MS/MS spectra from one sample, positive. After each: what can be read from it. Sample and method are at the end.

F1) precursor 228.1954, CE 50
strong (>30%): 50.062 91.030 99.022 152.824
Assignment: Best ion formula, uncertain: C13H26NO2+. The spectrum may be mixed. Retention time: 9.7 min.

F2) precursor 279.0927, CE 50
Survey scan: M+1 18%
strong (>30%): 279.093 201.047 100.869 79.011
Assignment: Losses from the precursor: C6H6 to 201.047. [M+H]+ of C18H15OP; a weak lead is Triphenylphosphine oxide, O=P(c1ccccc1)(c1ccccc1)c1ccccc1 or something close to it. Retention time: 9.7 min.

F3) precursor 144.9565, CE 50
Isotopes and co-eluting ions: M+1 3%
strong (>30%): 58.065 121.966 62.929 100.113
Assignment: Reads as inorganic or metal-containing ion. (p = 0.80). Retention time: 9.7 min.

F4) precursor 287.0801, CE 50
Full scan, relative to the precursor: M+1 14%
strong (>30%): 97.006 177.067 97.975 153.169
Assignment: C9H21O6P2+; most likely C9H20O6P2 as [M+H]+. No structure assigned. A better scan would help confirm this. (p = 0.75). Retention time: 9.7 min.
Structure candidates for C9H20O6P2 [M+H]+, most likely first: CCC1(COP(C)(=O)OC)COP(C)(=O)OC1 (36%); not listed (64%)

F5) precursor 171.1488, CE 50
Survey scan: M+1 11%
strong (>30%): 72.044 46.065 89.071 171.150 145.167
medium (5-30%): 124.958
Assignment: C9H19N2O+; most likely C9H18N2O as [M+H]+. No structure assigned. Class: Organic carbonic acids and derivatives. (p = 0.77). Retention time: 9.7 min.

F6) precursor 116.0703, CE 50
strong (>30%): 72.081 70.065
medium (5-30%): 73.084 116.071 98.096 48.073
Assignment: Losses from the precursor: CO2 to 72.081, CH2O2 to 70.065. C5H10NO2+; most likely C5H9NO2 as [M+H]+. No structure assigned. (p = 0.89) The spectrum may be mixed. Retention time: 9.7 min.

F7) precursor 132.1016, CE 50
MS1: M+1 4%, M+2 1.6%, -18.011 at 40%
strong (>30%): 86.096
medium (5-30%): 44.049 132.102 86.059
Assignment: Losses from the precursor: CH2O2 to 86.096. Likely Leucine, CC(C)CC(N)C(=O)O or a close isomer (C6H13NO2, [M+H]+). Class: Carboxylic acids and derivatives. (p = 0.82). Retention time: 9.7 min.
Structure candidates for C6H13NO2 [M+H]+, most likely first: Leucine, CC(C)CC(N)C(=O)O (82%); not listed (18%)

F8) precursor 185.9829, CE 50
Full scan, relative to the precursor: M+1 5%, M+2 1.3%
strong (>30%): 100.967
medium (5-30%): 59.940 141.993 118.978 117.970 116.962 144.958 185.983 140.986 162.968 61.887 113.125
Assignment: Reads as inorganic or metal-containing ion. (p = 0.80). Retention time: 9.8 min.

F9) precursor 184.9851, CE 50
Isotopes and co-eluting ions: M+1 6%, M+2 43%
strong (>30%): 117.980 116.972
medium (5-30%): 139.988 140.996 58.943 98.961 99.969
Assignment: Reads as inorganic or metal-containing ion. (p = 0.80). Retention time: 9.8 min.

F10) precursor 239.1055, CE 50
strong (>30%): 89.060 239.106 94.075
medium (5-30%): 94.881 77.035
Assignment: [M+H]+ of C8H18N2O4S: 4-(2-Hydroxyethyl)-1-piperazineethanesulfonic acid, O=S(=O)(O)CCN1CCN(CCO)CC1. Class: Diazinanes. A better scan would help confirm this. (p = 0.91) The spectrum may be mixed. Retention time: 9.8 min.
Structure candidates for C8H18N2O4S [M+H]+, most likely first: 4-(2-Hydroxyethyl)-1-piperazineethanesulfonic acid, O=S(=O)(O)CCN1CCN(CCO)CC1 (91%); not listed (9%)

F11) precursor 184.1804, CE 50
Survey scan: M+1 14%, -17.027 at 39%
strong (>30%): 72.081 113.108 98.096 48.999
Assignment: Best ion formula, uncertain: C10H22N3+. (p = 0.89). Retention time: 9.8 min.

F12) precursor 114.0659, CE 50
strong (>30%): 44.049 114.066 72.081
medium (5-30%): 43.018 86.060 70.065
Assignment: No annotation. The spectrum may be mixed. Retention time: 9.8 min.

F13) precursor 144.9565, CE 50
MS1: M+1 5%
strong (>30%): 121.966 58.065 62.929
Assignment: Reads as inorganic or metal-containing ion. (p = 0.80). Retention time: 9.8 min.

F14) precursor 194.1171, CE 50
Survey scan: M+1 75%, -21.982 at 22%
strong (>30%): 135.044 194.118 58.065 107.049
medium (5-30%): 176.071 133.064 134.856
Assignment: Losses from the precursor: C3H9N to 135.044. Retention time: 9.8 min.

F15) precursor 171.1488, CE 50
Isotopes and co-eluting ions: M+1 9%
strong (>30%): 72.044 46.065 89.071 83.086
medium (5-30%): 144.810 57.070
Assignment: Likely 3-Cyclohexyl-1,1-dimethylurea, CN(C)C(=O)NC1CCCCC1 (C9H18N2O, [M+H]+). Class: Organic carbonic acids and derivatives. (p = 0.90). Retention time: 9.8 min.
Structure candidates for C9H18N2O [M+H]+, most likely first: 3-Cyclohexyl-1,1-dimethylurea, CN(C)C(=O)NC1CCCCC1 (90%); not listed (10%)

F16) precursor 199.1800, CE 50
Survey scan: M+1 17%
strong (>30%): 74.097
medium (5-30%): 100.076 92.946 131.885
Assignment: Best ion formula, uncertain: C11H23N2O+. Class: Organic carbonic acids and derivatives. (p = 0.64). Retention time: 9.8 min.
Structure candidates for C11H22N2O [M+H]+, most likely first: 3-cyclohexyl-1,1-diethylurea, CCN(CC)C(=O)NC1CCCCC1 (26%); not listed (74%)

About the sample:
Acquired on: Thermo Orbitrap Exploris 240
Run type: blank
Study: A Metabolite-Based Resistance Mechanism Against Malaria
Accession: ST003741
